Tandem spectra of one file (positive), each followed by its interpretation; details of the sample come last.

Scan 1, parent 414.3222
mz:397.3037 int:0.475 / mz:396.3785 int:0.148 / mz:361.3251 int:0.057 / mz:285.2381 int:0.050 / mz:271.1537 int:1.000 "C14H23O5+ loss of C9H21N" / mz:209.1134 int:0.172 / mz:165.0914 int:0.333 "C10H13O2+" / mz:147.0829 int:0.135 / mz:133.0886 int:0.137 / mz:133.0777 int:0.052 / mz:121.0678 int:0.562 / mz:119.0492 int:0.065 "C8H7O+" / mz:95.0905 int:0.058 / mz:93.0694 int:0.129 "C7H9+" / mz:89.0614 int:0.140 / mz:85.1021 int:0.082 "C6H13+" / mz:83.0851 int:0.041 "C6H11+" / mz:77.0387 int:0.052 "C6H5+" / mz:71.0882 int:0.144 / mz:67.0564 int:0.097 / mz:45.0369 int:0.090
Assignment: Ion C23H44NO5+, likely [M+NH4]+ of C23H40O5; structure open. This scan alone may not settle the call. tR 467 s.
Possible structures for C23H40O5 [M+NH4]+ (probability): 31% CCCCCCC(C)(C)c1ccc(OCCOCCOCCOCCO)cc1 | 5% nonoxynol 4, CCCCCCCCCc1ccc(OCCOCCOCCOCCO)cc1 | 64% not listed

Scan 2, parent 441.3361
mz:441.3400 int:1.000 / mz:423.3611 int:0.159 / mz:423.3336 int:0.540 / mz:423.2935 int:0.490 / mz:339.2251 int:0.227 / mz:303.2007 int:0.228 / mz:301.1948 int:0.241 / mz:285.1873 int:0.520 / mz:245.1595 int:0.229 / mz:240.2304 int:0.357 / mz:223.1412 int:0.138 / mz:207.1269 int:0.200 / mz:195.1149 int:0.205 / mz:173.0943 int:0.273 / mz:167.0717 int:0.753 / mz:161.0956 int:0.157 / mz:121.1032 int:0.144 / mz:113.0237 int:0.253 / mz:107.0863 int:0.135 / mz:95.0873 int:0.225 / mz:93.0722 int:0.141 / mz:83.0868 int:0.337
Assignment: Ion formula probably C29H45O3+. tR 472 s.

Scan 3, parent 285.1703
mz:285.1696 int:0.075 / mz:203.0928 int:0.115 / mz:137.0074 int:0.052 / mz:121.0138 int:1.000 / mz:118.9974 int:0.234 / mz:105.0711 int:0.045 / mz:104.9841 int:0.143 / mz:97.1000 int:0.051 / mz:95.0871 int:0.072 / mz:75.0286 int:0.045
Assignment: Formula candidates: C15H25O5+, score 0.64; C16H29S2+, score 0.09. Top candidate: [M+H]+ of C15H24O5. Assuming C15H25O5+: fragments: 203.0928 C9H15O5+, 121.0138 C3H5O5+, 118.9974 C3H3O5+, 105.0711 C8H9+, 97.1000 C7H13+, 95.0871 C7H11+. tR 468 s.

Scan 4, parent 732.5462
mz:732.5433 int:1.000 "C36H78NO13+ precursor" / mz:715.5244 int:0.763 "C36H75O13+ loss of NH3" / mz:665.6055 int:0.441 / mz:346.2844 int:0.239 / mz:301.2140 int:0.099 "C20H29O2+" / mz:273.1798 int:0.047 / mz:133.0858 int:0.033 "C6H13O3+" / mz:89.0608 int:0.081 "C4H9O2+" / mz:85.1075 int:0.053
Assignment: [M+NH4]+ of C36H74O13; a weak lead is CCCCCCCCCCCCOCCOCCOCCOCCOCCOCCOCCOCCOCCOCCOCCOCCO or something close to it. This scan alone may not settle the call. tR 471 s.
Possible structures for C36H74O13 [M+NH4]+ (probability): 54% CCCCCCCCCCCCOCCOCCOCCOCCOCCOCCOCCOCCOCCOCCOCCOCCO | 46% not listed

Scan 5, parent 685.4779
mz:685.4686 int:0.144 "C35H65N4O9+ precursor" / mz:668.4476 int:1.000 "C35H62N3O9+ loss of NH3" / mz:667.6255 int:0.071 / mz:667.6080 int:0.107 / mz:555.3669 int:0.043 / mz:541.3507 int:0.155 / mz:441.2878 int:0.073 "C24H41O7+" / mz:328.2042 int:0.067 / mz:314.1928 int:0.078 / mz:228.1596 int:0.111 "C12H22NO3+" / mz:214.1439 int:0.084 "C11H20NO3+" / mz:210.1485 int:0.259 "C12H20NO2+" / mz:196.1328 int:0.135 "C11H18NO2+" / mz:100.1148 int:0.053
Assignment: [M+NH4]+ of C35H61N3O9; a weak lead is CCC(C)C1C(=O)OC(C(C)C)C(=O)N(C)C(CC(C)C)C(=O)OC(C(C)C)C(=O)N(C)C(C(C)C)C(=O)OC(C(C)C)C(=O)N1C or something close to it. Class: Peptidomimetics. tR 469 s.
Possible structures for C35H61N3O9 [M+NH4]+ (probability): 7% Enniatin A1, CCC(C)C1C(=O)OC(C(C)C)C(=O)N(C)C(C(C)CC)C(=O)OC(C(C)C)C(=O)N(C)C(C(C)C)C(=O)OC(C(C)C)C(=O)N1C | 7% CCC(C)C1C(=O)OC(C(C)C)C(=O)N(C)C(CC(C)C)C(=O)OC(C(C)C)C(=O)N(C)C(C(C)C)C(=O)OC(C(C)C)C(=O)N1C | 5% CCC(C)C1OC(=O)C(C(C)C)N(C)C(=O)C(C(C)C)OC(=O)C(CC(C)C)N(C)C(=O)C(C(C)C)OC(=O)C(C(C)C)N(C)C1=O | 5% CCC(C)C1OC(=O)C(C(C)C)N(C)C(=O)C(C(C)C)OC(=O)C(C(C)C)N(C)C(=O)C(C(C)C)OC(=O)C(CC(C)C)N(C)C1=O | 76% not listed

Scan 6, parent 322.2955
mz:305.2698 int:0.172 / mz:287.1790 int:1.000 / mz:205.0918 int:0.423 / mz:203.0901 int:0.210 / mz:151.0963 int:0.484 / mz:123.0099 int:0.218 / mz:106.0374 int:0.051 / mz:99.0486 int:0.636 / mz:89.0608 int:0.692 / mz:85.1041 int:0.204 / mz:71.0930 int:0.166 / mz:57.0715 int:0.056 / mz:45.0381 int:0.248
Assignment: Composition C17H40NO4+; not identified further. This scan alone may not settle the call. Some main peaks are unassigned, so the spectrum may be mixed. tR 467 s.

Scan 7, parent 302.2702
mz:253.2177 int:1.000 "C16H29O2+ loss of CH7NO" / mz:217.2034 int:0.501 / mz:151.1543 int:0.193 / mz:133.0975 int:0.181 / mz:121.1016 int:0.115 "C9H13+ loss of C8H23NO3" / mz:119.0874 int:0.086 / mz:111.0819 int:0.166 "C7H11O+ loss of C10H25NO2" / mz:109.0983 int:0.109 / mz:105.0710 int:0.161 "C8H9+ loss of C9H27NO3" / mz:95.0816 int:0.536 / mz:91.0514 int:0.050 / mz:85.0705 int:0.145 / mz:83.0860 int:0.310 "C6H11+" / mz:81.0694 int:0.212 "C6H9+" / mz:57.0687 int:0.158 "C4H9+"
Assignment: Ion formula probably C17H36NO3+. This scan alone may not settle the call. tR 465 s.

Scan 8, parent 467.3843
mz:431.3312 int:0.116 / mz:312.2841 int:0.841 / mz:280.2634 int:0.352 "C18H34NO+ loss of C9H17NO3" / mz:263.2478 int:0.045 "C17H31N2+" / mz:245.2249 int:0.132 / mz:231.1362 int:0.128 / mz:188.1274 int:0.498 "C9H18NO3+" / mz:170.1188 int:1.000 "C9H16NO2+" / mz:153.0912 int:0.139 "C9H13O2+" / mz:152.1054 int:0.309 / mz:125.0941 int:0.313 / mz:124.1161 int:0.094 / mz:109.1035 int:0.088 / mz:107.0865 int:0.058 "C8H11+"
Assignment: Ion formula probably C27H51N2O4+. tR 465 s.

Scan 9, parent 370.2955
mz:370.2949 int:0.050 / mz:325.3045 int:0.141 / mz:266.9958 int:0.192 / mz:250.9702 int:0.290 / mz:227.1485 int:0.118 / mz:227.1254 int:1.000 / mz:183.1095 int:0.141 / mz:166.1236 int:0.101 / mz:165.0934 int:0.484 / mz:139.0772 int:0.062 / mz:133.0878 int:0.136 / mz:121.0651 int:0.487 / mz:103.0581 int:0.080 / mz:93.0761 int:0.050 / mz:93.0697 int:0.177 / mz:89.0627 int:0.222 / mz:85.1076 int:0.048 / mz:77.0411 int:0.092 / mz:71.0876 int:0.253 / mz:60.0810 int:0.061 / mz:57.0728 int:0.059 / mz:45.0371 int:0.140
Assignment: Composition C21H40NO4+; not identified further. Some main peaks are unassigned, so the spectrum may be mixed. tR 468 s.

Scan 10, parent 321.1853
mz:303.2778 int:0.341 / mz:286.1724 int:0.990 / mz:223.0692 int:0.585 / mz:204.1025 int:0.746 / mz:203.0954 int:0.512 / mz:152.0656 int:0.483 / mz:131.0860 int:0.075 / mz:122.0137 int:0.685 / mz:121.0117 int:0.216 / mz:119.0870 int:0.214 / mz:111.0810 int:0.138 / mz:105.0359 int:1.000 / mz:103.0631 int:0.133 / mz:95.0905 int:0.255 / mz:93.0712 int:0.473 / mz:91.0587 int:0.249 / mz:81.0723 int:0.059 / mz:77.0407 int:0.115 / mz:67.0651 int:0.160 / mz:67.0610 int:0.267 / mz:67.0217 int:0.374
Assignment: Fragments with one fitting formula: 131.0860 C10H11+, 93.0712 C7H9+. tR 467 s.

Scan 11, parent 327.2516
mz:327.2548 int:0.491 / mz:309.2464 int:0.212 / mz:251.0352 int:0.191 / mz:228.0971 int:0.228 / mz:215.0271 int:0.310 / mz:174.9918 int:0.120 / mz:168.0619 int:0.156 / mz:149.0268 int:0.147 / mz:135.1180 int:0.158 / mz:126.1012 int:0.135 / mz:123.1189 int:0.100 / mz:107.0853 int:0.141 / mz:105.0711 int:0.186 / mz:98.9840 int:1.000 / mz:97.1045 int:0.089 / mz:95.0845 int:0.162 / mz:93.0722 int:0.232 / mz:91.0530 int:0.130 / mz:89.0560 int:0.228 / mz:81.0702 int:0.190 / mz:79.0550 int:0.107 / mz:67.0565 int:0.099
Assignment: Ion formula probably C19H35O4+. This scan alone may not settle the call. Some main peaks are unassigned, so the spectrum may be mixed. tR 472 s.

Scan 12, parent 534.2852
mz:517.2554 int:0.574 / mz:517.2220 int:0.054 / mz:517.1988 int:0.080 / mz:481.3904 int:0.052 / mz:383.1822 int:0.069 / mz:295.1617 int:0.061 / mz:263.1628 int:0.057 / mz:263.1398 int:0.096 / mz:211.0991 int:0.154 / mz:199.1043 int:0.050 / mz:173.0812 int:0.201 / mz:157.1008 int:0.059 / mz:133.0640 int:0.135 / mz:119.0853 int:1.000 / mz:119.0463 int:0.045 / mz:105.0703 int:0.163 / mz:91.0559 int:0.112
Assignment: Formula candidates: C24H44N3O8S+, score 0.28; C27H45NNaO6S+, score 0.16; C27H40N3O8+, score 0.09. Mass differences fit NH3 to 517.2554. Fragments with one fitting formula: 105.0703 C8H9+. tR 471 s.

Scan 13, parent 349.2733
mz:349.2711 int:1.000 "C22H37O3+ precursor" / mz:293.2127 int:0.144 "C18H29O3+ loss of C4H8" / mz:179.1427 int:0.644 "C12H19O+ loss of C10H18O2" / mz:135.1148 int:0.049 / mz:133.0641 int:0.362 "C9H9O+" / mz:123.0778 int:0.256 / mz:109.0664 int:0.066 "C7H9O+" / mz:108.0532 int:0.044 / mz:107.0849 int:0.044 "C8H11+" / mz:107.0492 int:0.413 "C7H7O+" / mz:106.0744 int:0.108 / mz:105.0689 int:0.151 "C8H9+" / mz:95.0856 int:0.062 "C7H11+" / mz:93.0670 int:0.041 / mz:89.0613 int:0.118 / mz:81.0687 int:0.095 "C6H9+" / mz:79.0521 int:0.037
Assignment: Ion formula probably C22H37O3+. tR 471 s.
Possible structures for C22H36O3 [M+H]+ (probability): 20% Anacardic acid, CCCCCCCCCCCCCCCc1cccc(O)c1C(=O)O | 11% methyl 15-(4-hydroxyphenyl)pentadecanoate, COC(=O)CCCCCCCCCCCCCCc1ccc(O)cc1 | 5% 12,15-Epoxy-13,14-dimethyleicosa-10,12,14-trienoic acid, CCCCCc1oc(C=CCCCCCCCCC(=O)O)c(C)c1C | 64% not listed

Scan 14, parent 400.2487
mz:400.2510 int:1.000 "C24H34NO4+ precursor" / mz:365.3190 int:0.038 / mz:340.2305 int:0.214 "C22H30NO2+ loss of C2H4O2" / mz:312.2319 int:0.525 "C21H30NO+ loss of C3H4O3" / mz:276.1363 int:0.088 / mz:264.1214 int:0.032 "C14H18NO4+ loss of C10H16" / mz:242.1566 int:0.041 "C16H20NO+ loss of C8H14O3" / mz:218.0820 int:0.039 "C12H12NO3+ loss of C12H22O" / mz:208.0734 int:0.029 / mz:208.0607 int:0.224 "C10H10NO4+ loss of C14H24" / mz:188.1091 int:0.064 "C12H14NO+" / mz:180.0677 int:0.098 / mz:176.1033 int:0.026 / mz:174.0924 int:0.053 "C11H12NO+" / mz:160.0730 int:0.042 / mz:152.0699 int:0.078 "C8H10NO2+" / mz:148.0418 int:0.117 / mz:144.0445 int:0.040 "C9H6NO+" / mz:131.0811 int:0.023 / mz:95.0868 int:0.058 "C7H11+" / mz:73.0308 int:0.037 / mz:69.0727 int:0.055
Assignment: Ion formula probably C24H34NO4+. tR 467 s.
Possible structures for C24H33NO4 [M+H]+ (probability): 14% C=C1CC23CCC1CC2C12CCCC4(C)C5OCCN5C1OC3C(OC(C)=O)C42 | 4% CCCCOc1ccc2c(O)c(OCC=C(C)CCC=C(C)C)c(=O)n(C)c2c1 | 3% CCCCOc1c(O)c2ccc(OCC=C(C)CCC=C(C)C)cc2n(C)c1=O | 79% not listed

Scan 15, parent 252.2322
mz:252.2360 int:0.325 / mz:235.2022 int:0.275 / mz:217.1940 int:0.577 "C16H25+ loss of H2O + NH3" / mz:207.1552 int:0.295 / mz:135.1186 int:0.297 "C10H15+ loss of C6H15NO" / mz:133.1010 int:0.394 "C10H13+ loss of C6H17NO" / mz:123.1164 int:0.254 "C9H15+ loss of C7H15NO" / mz:121.1006 int:0.262 "C9H13+ loss of C7H17NO" / mz:119.0846 int:0.390 "C9H11+ loss of C7H19NO" / mz:109.1008 int:0.427 "C8H13+ loss of C8H17NO" / mz:107.0871 int:0.406 "C8H11+ loss of C8H19NO" / mz:105.0693 int:0.384 "C8H9+ loss of C8H21NO" / mz:95.0854 int:0.819 "C7H11+ loss of C9H19NO" / mz:93.0689 int:0.526 "C7H9+ loss of C9H21NO" / mz:91.0538 int:0.423 "C7H7+ loss of C9H23NO" / mz:83.0870 int:0.372 "C6H11+ loss of C10H19NO" / mz:81.0709 int:1.000 "C6H9+ loss of C10H21NO" / mz:77.0405 int:0.240 / mz:73.0295 int:0.538 / mz:69.0700 int:0.403 "C5H9+ loss of C11H21NO" / mz:67.0562 int:0.772 / mz:55.0560 int:0.704
Assignment: A weak lead: FA 16:2 amide, C16H29NO, [M+H]+. tR 464 s.

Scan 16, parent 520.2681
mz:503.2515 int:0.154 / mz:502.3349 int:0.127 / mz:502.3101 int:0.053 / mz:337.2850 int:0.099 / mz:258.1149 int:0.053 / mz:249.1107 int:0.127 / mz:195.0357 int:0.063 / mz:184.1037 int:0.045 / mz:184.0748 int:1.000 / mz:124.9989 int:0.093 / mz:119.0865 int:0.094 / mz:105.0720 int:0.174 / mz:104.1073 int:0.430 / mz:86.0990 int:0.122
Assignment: Fragments with one fitting formula: 119.0865 C9H11+, 104.1073 C5H14NO+. Often a marker: 104.1073 (choline); isomers are possible. tR 465 s.

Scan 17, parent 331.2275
mz:210.0639 int:0.325 / mz:190.0916 int:0.696 / mz:177.0909 int:0.224 "C11H13O2+ loss of C8H19NaO" / mz:164.0800 int:0.395 / mz:163.0751 int:0.573 "C10H11O2+ loss of C9H21NaO" / mz:159.0773 int:0.424 "C9H12NaO+ loss of C10H20O2" / mz:147.0793 int:0.272 / mz:145.0630 int:0.236 "C8H10NaO+ loss of C11H22O2" / mz:134.0720 int:0.520 / mz:133.0646 int:0.967 "C9H9O+ loss of C10H23NaO2" / mz:121.0639 int:0.370 / mz:119.0861 int:0.306 "C9H11+" / mz:119.0429 int:0.245 / mz:117.0678 int:0.243 / mz:108.0558 int:0.525 / mz:107.0489 int:0.867 "C7H7O+" / mz:106.0752 int:0.549 / mz:105.0684 int:0.487 / mz:98.9833 int:1.000 / mz:91.0571 int:0.454 / mz:80.0513 int:0.853 / mz:79.0558 int:0.249 "C6H7+"
Assignment: A weak lead: FA 18:3;O methyl ester, C19H32O3, [M+Na]+. Another ion of the same compound would help confirm this. tR 469 s.

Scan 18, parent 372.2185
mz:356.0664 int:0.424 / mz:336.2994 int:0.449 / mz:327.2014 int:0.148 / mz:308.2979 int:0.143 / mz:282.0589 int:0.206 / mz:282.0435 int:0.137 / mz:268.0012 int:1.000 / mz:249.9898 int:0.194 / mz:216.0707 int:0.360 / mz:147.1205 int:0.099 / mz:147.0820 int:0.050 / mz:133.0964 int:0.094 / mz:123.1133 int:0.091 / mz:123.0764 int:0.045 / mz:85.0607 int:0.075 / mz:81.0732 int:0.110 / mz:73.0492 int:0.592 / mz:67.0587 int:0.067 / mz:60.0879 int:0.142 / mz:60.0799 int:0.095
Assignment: Fragments with one fitting formula: 133.0964 C5H13N2O2+, 60.0799 C3H10N+. tR 466 s.

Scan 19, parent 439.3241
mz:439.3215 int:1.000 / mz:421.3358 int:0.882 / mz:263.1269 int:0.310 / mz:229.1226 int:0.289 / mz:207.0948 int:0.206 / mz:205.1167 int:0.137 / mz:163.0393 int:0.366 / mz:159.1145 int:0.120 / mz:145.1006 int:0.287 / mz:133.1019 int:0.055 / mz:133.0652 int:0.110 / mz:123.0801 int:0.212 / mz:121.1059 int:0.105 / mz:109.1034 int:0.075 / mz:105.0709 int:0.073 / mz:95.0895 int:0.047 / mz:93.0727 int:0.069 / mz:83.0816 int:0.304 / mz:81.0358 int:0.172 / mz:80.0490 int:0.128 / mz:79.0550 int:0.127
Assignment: Fragments with one fitting formula: 133.1019 C10H13+, 105.0709 C8H9+, 79.0550 C6H7+. tR 470 s.

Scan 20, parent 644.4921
mz:591.4271 int:0.474 / mz:459.2797 int:0.992 "C20H43O11+ loss of C12H27N" / mz:348.2883 int:1.000 "C22H38NO2+" / mz:347.2763 int:0.726 "C26H35+" / mz:346.2821 int:0.272 / mz:346.2641 int:0.363 / mz:177.1152 int:0.583 / mz:165.0930 int:0.063 / mz:133.0898 int:0.503 / mz:133.0792 int:0.112 / mz:133.0638 int:0.112 "C9H9O+" / mz:95.0843 int:0.047 "C7H11+" / mz:89.0614 int:0.389 "C4H9O2+"
Assignment: Ion formula probably C32H70NO11+. This scan alone may not settle the call. tR 467 s.

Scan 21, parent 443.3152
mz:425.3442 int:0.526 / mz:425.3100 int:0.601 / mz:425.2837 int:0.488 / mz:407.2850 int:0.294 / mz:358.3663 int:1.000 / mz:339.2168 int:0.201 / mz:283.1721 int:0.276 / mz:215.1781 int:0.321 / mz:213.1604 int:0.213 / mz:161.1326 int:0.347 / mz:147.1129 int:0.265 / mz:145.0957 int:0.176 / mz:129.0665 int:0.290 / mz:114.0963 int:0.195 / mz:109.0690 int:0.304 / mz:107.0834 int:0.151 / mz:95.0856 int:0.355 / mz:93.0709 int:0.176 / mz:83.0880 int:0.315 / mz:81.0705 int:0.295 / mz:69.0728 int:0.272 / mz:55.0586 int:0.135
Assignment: Ion formula probably C28H43O4+. Another ion of the same compound would help confirm this. Some main peaks are unassigned, so the spectrum may be mixed. tR 471 s.

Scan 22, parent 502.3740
mz:502.3732 int:0.344 "C27H52NO7+ precursor" / mz:485.3470 int:1.000 "C27H49O7+ loss of NH3" / mz:359.2061 int:0.594 "C18H31O7+ loss of C9H21N" / mz:335.2635 int:0.094 / mz:315.1809 int:0.046 "C16H27O6+ loss of C11H25NO" / mz:291.2312 int:0.655 / mz:247.2120 int:0.221 / mz:247.2014 int:0.060 / mz:209.1186 int:0.223 "C12H17O3+" / mz:165.0907 int:0.287 "C10H13O2+" / mz:133.0859 int:0.310 / mz:121.0775 int:0.042 / mz:121.0647 int:0.295 "C8H9O+" / mz:119.0821 int:0.042 / mz:109.0991 int:0.040 / mz:91.0548 int:0.092 "C7H7+" / mz:89.0602 int:0.253 / mz:85.1008 int:0.130 "C6H13+" / mz:83.0859 int:0.047 "C6H11+" / mz:71.0862 int:0.151 "C5H11+" / mz:45.0378 int:0.099
Assignment: Ion C27H52NO7+, likely [M+NH4]+ of C27H48O7; structure open. Class: Benzene and substituted derivatives. tR 464 s.
Possible structures for C27H48O7 [M+NH4]+ (probability): 13% CCCCCCC(C)(C)c1ccc(OCCOCCOCCOCCOCCOCCO)cc1 | 12% CCCCCCCCCc1ccc(OCCOCCOCCOCCOCCOCCO)cc1 | 75% not listed

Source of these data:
Source given for the study: unidentified soil organisms
Instrument: TripleTOF 5600
Study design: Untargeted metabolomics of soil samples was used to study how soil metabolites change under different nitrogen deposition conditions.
Method: positive mode, TripleTOF 5600
Material: soil
Data set: Nitrogen deposition soil samples
Tags: untargeted soil metabolomics
MassIVE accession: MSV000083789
